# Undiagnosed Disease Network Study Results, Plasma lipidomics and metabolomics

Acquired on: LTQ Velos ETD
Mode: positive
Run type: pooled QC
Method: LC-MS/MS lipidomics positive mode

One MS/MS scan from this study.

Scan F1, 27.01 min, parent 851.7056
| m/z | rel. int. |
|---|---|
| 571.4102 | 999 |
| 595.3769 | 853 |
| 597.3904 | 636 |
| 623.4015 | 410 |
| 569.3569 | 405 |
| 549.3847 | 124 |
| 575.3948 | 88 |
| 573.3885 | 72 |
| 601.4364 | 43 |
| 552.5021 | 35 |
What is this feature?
Ion formula C53H96NaO6+; adduct and structure open. This scan alone may not settle the call. Much of the strong signal is not assigned to this ion.
